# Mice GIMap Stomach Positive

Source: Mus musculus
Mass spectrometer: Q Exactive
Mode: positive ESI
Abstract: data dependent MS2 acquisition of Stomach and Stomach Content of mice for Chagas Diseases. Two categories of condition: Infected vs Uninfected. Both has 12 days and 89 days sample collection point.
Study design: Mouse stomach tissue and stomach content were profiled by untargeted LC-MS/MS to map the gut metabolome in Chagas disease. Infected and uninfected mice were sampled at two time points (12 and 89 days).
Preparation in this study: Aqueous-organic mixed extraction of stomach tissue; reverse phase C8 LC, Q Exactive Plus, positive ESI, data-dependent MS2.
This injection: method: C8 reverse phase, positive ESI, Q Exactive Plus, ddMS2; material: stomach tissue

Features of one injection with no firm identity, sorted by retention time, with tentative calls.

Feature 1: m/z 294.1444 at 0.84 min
56.050=6 (C3H6N+)
70.065=8 (C4H8N+)
72.081=6 (C4H10N+)
83.060=54 (C4H7N2+)
84.044=62 (C4H6NO+)
84.081=17 (C5H10N+)
86.096=13 (C5H12N+)
88.039=6 (C3H6NO2+)
101.071=7 (C4H9N2O+)
120.081=100 (C8H10N+)
129.102=5 (C6H13N2O+)
166.086=27 (C9H12NO2+)
186.091=5 (C12H12NO+)
231.112=22 (C13H15N2O2+)
258.134=4
276.134=63 (C14H18N3O3+)
277.118=36 (C14H17N2O4+)
294.146=8 (precursor)
Call: [M+H]+ of C14H19N3O4; a weak lead is Gln-Phe, NC(=O)CCC(N)C(=O)NC(Cc1ccccc1)C(=O)O or something close to it. Likely class: Carboxylic acids and derivatives.
Structure candidates for C14H19N3O4 [M+H]+, most likely first: Gln-Phe, NC(=O)CCC(N)C(=O)NC(Cc1ccccc1)C(=O)O 0.68; other 0.32

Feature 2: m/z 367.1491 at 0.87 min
70.065=47 (C4H8N+)
85.028=13 (C4H5O2+)
118.065=33 (C8H8N+)
130.065=41 (C9H8N+)
132.080=28 (C9H10N+)
144.081=62 (C10H10N+)
146.060=94 (C9H8NO+)
156.080=44 (C11H10N+)
168.080=21 (C12H10N+)
170.060=17 (C11H8NO+)
183.092=19 (C12H11N2+)
188.070=70 (C11H10NO2+)
229.097=97 (C13H13N2O2+)
258.112=17 (C15H16NO3+)
276.122=25 (C15H18NO4+)
331.128=26 (C17H19N2O5+)
332.112=39 (C17H18NO6+)
349.138=100 (C17H21N2O6+)
Call: [M+H]+ of C17H22N2O7; best candidate, uncertain: 1-beta-D-Glucopyranosyl-L-tryptophan, NC(Cc1cn(C2OC(CO)C(O)C(O)C2O)c2ccccc12)C(=O)O. Likely class: Nucleoside and nucleotide analogues.
Structure candidates for C17H22N2O7 [M+H]+, most likely first: 1-beta-D-Glucopyranosyl-L-tryptophan, NC(Cc1cn(C2OC(CO)C(O)C(O)C2O)c2ccccc12)C(=O)O 0.68; Tryptophan 2-C-mannoside, NC(Cc1c(C2OC(CO)C(O)C(O)C2O)[nH]c2ccccc12)C(=O)O 0.09; other 0.23

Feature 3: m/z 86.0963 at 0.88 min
53.003=4
56.050=2 (C3H6N+)
56.965=2
57.058=8
58.037=1
58.065=8 (C3H8N+)
68.049=3
69.034=13
69.070=39 (C5H9+)
86.096=100 (precursor)
Call: Ion C5H12N+, likely [M+H]+ of C5H11N; structure open.
Structure candidates for C5H11N [M+H]+, most likely first: pentan-2-imine, CCCC(C)=N 0.05; Piperidine, C1CCNCC1 0.05; 2-methylbutan-1-imine, CCC(C)C=N 0.03; other 0.87

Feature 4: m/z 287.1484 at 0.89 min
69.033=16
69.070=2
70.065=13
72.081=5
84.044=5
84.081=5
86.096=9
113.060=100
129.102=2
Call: By mass alone: 113.060 C6H9O2+, 86.096 C5H12N+, 84.081 C5H10N+, 72.081 C4H10N+, 70.065 C4H8N+, 69.033 C4H5O+. Formula: undetermined. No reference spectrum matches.

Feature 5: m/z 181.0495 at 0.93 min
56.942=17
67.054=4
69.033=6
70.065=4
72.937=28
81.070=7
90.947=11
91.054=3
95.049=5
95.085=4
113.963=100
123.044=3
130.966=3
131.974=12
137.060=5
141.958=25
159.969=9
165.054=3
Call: Ion formula C9H9O4+; adduct and structure open. A better scan would help confirm this. Some main peaks are unassigned, so the spectrum may be mixed.

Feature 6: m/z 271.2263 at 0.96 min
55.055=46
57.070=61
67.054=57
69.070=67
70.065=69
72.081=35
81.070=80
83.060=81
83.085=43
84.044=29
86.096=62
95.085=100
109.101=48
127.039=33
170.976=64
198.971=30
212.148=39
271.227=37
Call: By mass alone: 109.101 C8H13+, 95.085 C7H11+, 83.085 C6H11+, 81.070 C6H9+, 70.065 C4H8N+, 69.070 C5H9+, 67.054 C5H7+, 57.070 C4H9+, 55.055 C4H7+. Possible markers: 70.065 (proline immonium). Formula: undetermined. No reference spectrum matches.

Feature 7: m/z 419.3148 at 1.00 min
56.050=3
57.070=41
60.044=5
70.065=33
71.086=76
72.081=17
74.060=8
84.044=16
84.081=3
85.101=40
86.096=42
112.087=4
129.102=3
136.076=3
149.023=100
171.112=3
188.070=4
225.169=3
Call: By mass alone: 86.096 C5H12N+, 85.101 C6H13+, 84.044 C4H6NO+, 74.060 C3H8NO+, 72.081 C4H10N+, 71.086 C5H11+, 70.065 C4H8N+, 60.044 C2H6NO+, 57.070 C4H9+. Possible markers: 86.096 (leucine or isoleucine immonium), 84.044 (glutamate or glutamine fragment), 70.065 (proline immonium). Formula: undetermined. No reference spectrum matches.

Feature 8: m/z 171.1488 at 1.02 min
55.054=51 (C4H7+)
69.070=14 (C5H9+)
72.044=98 (C3H6NO+)
72.081=34 (C4H10N+)
79.054=19 (C6H7+)
80.945=20
83.049=14 (C5H7O+)
83.085=35 (C6H11+)
89.071=93 (C3H9N2O+)
97.101=12 (C7H13+)
107.085=15 (C8H11+)
111.044=14
116.966=74
125.060=14
125.096=23 (C8H13O+)
142.982=66
153.091=14
171.149=100 (precursor)
Call: Ion C9H19N2O+, likely [M+H]+ of C9H18N2O; structure open.
Structure candidates for C9H18N2O [M+H]+, most likely first: 3-Cyclohexyl-1,1-dimethylurea, CN(C)C(=O)NC1CCCCC1 0.15; other 0.85

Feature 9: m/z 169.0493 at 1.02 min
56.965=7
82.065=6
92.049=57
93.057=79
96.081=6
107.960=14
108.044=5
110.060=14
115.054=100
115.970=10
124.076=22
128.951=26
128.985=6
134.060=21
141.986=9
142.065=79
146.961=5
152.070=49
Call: Ion formula probably C8H9O4+. A better scan would help confirm this. Some main peaks are unassigned, so the spectrum may be mixed.

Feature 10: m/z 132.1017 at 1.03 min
69.070=3
72.081=5 (C4H10N+)
86.096=100 (C5H12N+)
90.903=4
99.003=3
115.054=4
117.057=12
122.019=5
132.101=3 (precursor)
Call: [M+H]+ of C6H13NO2; a weak lead is Leucine, CC(C)CC(N)C(=O)O or something close to it. Likely class: Carboxylic acids and derivatives.
Structure candidates for C6H13NO2 [M+H]+, most likely first: Leucine, CC(C)CC(N)C(=O)O 0.53; Isoleucine, CCC(C)C(N)C(=O)O 0.09; other 0.38

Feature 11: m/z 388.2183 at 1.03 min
83.060=39 (C4H7N2+)
84.044=100 (C4H6NO+)
86.096=45 (C5H12N+)
101.071=12 (C4H9N2O+)
128.082=27 (C5H10N3O+)
129.066=40 (C5H9N2O2+)
132.102=20 (C6H14NO2+)
197.128=9 (C10H17N2O2+)
200.139=10 (C9H18N3O2+)
211.119=10 (C9H15N4O2+)
212.103=8 (C9H14N3O3+)
239.113=10 (C10H15N4O3+)
240.097=45 (C10H14N3O4+)
243.134=8 (C11H19N2O4+)
257.124=9 (C10H17N4O4+)
354.165=8
370.208=44 (C16H28N5O5+)
371.192=8 (C16H27N4O6+)
Call: [M+H]+ of C16H29N5O6; a weak lead is Gln-Gln-Ile, CCC(C)C(NC(=O)C(CCC(N)=O)NC(=O)C(N)CCC(N)=O)C(=O)O or something close to it.
Structure candidates for C16H29N5O6 [M+H]+, most likely first: Gln-Gln-Leu, CC(C)CC(NC(=O)C(CCC(N)=O)NC(=O)C(N)CCC(N)=O)C(=O)O 0.28; Gln-Gln-Ile, CCC(C)C(NC(=O)C(CCC(N)=O)NC(=O)C(N)CCC(N)=O)C(=O)O 0.15; other 0.57

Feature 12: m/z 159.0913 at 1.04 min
55.935=11
67.054=2
71.049=4
72.937=3
85.028=4
95.085=4
99.044=2
113.060=4
115.054=8 (C9H7+)
117.057=9 (C8H7N+•)
128.951=9
130.065=20 (C9H8N+)
132.081=79 (C9H10N+)
135.945=5
141.018=4
142.065=14 (C10H8N+)
146.961=2
159.091=100 (precursor)
Call: Ion C10H11N2+, likely [M+H]+ of C10H10N2; structure open.
Structure candidates for C10H10N2 [M+H]+, most likely first: 1,2,3,4-tetrahydropyrrolo[2,3-b]indole, c1ccc2c3c([nH]c2c1)NCC3 0.14; other 0.86

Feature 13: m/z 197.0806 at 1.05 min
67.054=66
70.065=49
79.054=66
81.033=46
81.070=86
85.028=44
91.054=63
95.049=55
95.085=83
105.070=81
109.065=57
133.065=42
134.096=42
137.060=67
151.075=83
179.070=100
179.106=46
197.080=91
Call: Mass differences fit H2O to 179.070, CH2O2 to 151.075, C2H4O2 to 137.060, CH2O2 + H2O to 133.065. By mass alone: 151.075 C9H11O2+, 137.060 C8H9O2+, 134.096 C9H12N+, 109.065 C7H9O+, 105.070 C8H9+, 95.085 C7H11+, 95.049 C6H7O+, 91.054 C7H7+, 85.028 C4H5O2+, 81.070 C6H9+, 81.033 C5H5O+, 79.054 C6H7+, 67.054 C5H7+. Possible markers: 91.054 (benzyl or tropylium). Formula: undetermined. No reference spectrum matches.

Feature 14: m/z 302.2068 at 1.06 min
55.055=3
69.070=7 (C5H9+)
70.065=11 (C4H8N+)
72.081=48 (C4H10N+)
86.096=100 (C5H12N+)
185.165=44 (C10H21N2O+)
189.123=7 (C8H17N2O3+)
213.021=2
213.159=28 (C11H21N2O2+)
Call: [M+H]+ of C14H27N3O4; a weak lead is Ile-Val-Ala, CCC(C)C(N)C(=O)NC(C(=O)NC(C)C(=O)O)C(C)C or something close to it. Likely class: Polypeptides.
Structure candidates for C14H27N3O4 [M+H]+, most likely first: Ile-Val-Ala, CCC(C)C(N)C(=O)NC(C(=O)NC(C)C(=O)O)C(C)C 0.24; Val-Ile-Ala, CCC(C)C(NC(=O)C(N)C(C)C)C(=O)NC(C)C(=O)O 0.04; Leu-Val-Ala, CC(C)CC(N)C(=O)NC(C(=O)NC(C)C(=O)O)C(C)C 0.03; other 0.69

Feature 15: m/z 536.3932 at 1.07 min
70.065=14 (C4H8N+)
86.096=100 (C5H12N+)
146.117=75 (C7H16NO2+)
149.023=13 (C8H5O3+)
195.076=5
212.102=4
283.139=2
Call: Ion formula probably C31H54NO6+.

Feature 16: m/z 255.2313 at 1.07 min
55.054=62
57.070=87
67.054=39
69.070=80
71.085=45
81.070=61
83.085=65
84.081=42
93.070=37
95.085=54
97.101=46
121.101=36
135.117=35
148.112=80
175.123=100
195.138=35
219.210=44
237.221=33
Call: Mass differences fit H2O to 237.221, 2 H2O to 219.210. By mass alone: 97.101 C7H13+, 95.085 C7H11+, 83.085 C6H11+, 81.070 C6H9+, 71.085 C5H11+, 69.070 C5H9+, 67.054 C5H7+, 57.070 C4H9+, 55.054 C4H7+. Formula: undetermined. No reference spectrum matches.

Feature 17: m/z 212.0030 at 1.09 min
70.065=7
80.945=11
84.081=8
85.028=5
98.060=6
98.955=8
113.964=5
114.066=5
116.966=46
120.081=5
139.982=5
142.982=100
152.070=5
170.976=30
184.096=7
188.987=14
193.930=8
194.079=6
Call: By mass alone: 85.028 C4H5O2+. Formula: undetermined. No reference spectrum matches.

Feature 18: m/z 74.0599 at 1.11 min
56.050=76 (C3H6N+)
57.034=26 (C3H5O+)
57.070=2
74.060=100 (precursor)
Call: [M+H]+ of C3H7NO; best candidate, uncertain: Aminoacetone, CC(=O)CN.
Structure candidates for C3H7NO [M+H]+, most likely first: Aminoacetone, CC(=O)CN 0.52; other 0.48

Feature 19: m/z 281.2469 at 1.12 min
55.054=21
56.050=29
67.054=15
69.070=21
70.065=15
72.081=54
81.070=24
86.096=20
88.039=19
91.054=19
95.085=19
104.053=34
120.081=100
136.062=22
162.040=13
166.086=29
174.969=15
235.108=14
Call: By mass alone: 95.085 C7H11+, 81.070 C6H9+, 72.081 C4H10N+, 70.065 C4H8N+, 69.070 C5H9+, 67.054 C5H7+, 56.050 C3H6N+, 55.054 C4H7+. Possible markers: 70.065 (proline immonium). Formula: undetermined. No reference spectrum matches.

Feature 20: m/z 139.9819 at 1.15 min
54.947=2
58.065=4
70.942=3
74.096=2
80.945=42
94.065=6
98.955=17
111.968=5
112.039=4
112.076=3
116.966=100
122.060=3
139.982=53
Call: Likely inorganic or metal-containing ion.

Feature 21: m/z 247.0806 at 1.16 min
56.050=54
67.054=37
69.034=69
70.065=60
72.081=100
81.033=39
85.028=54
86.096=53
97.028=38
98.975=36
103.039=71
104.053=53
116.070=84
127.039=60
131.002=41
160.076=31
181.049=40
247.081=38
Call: Mass differences fit C6H10O5 to 85.028. By mass alone: 127.039 C6H7O3+, 116.070 C5H10NO2+, 103.039 C4H7O3+, 97.028 C5H5O2+, 85.028 C4H5O2+, 81.033 C5H5O+, 72.081 C4H10N+, 70.065 C4H8N+, 69.034 C4H5O+, 67.054 C5H7+, 56.050 C3H6N+. Possible markers: 70.065 (proline immonium). Formula: undetermined. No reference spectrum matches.

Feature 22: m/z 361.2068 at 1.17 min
56.050=12 (C3H6N+)
70.065=25 (C4H8N+)
72.081=31 (C4H10N+)
74.060=56 (C3H8NO+)
83.060=37 (C4H7N2+)
84.044=59 (C4H6NO+)
84.081=23 (C5H10N+)
85.028=12 (C4H5O2+)
86.096=100 (C5H12N+)
101.071=12 (C4H9N2O+)
110.071=13 (C5H8N3+)
119.081=13 (C4H11N2O2+)
132.102=46 (C6H14NO2+)
140.070=45 (C7H10NO2+)
184.108=20 (C8H14N3O2+)
212.103=17 (C9H14N3O3+)
230.114=24 (C9H16N3O4+)
343.197=51 (C15H27N4O5+)
Call: [M+H]+ of C15H28N4O6; a weak lead is Gln-Thr-Leu, CC(C)CC(NC(=O)C(NC(=O)C(N)CCC(N)=O)C(C)O)C(=O)O or something close to it.
Structure candidates for C15H28N4O6 [M+H]+, most likely first: Gln-Thr-Leu, CC(C)CC(NC(=O)C(NC(=O)C(N)CCC(N)=O)C(C)O)C(=O)O 0.30; Gln-Thr-Ile, CCC(C)C(NC(=O)C(NC(=O)C(N)CCC(N)=O)C(C)O)C(=O)O 0.11; other 0.59

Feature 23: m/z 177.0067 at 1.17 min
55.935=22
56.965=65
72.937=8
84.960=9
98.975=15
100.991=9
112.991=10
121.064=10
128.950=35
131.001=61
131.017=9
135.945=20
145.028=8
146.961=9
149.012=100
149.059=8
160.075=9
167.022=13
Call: Likely inorganic or metal-containing ion.

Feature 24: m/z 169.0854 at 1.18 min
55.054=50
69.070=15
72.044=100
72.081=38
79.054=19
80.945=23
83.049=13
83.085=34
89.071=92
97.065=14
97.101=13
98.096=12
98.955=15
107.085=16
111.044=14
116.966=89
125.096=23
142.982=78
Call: Ion formula probably C9H13O3+. Some main peaks are unassigned, so the spectrum may be mixed.

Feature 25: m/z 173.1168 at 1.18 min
57.034=16 (C3H5O+)
67.054=100 (C5H7+)
69.033=42 (C4H5O+)
71.049=26 (C4H7O+)
81.033=27 (C5H5O+)
81.070=52 (C6H9+)
85.028=23 (C4H5O2+)
90.903=75
95.085=36 (C7H11+)
99.044=27 (C5H7O2+)
109.065=26 (C7H9O+)
109.101=96 (C8H13+)
116.966=16
127.039=16
131.930=70
137.059=21
142.982=28
149.940=67
Call: Ion C9H17O3+, likely [M+H]+ of C9H16O3; structure open.
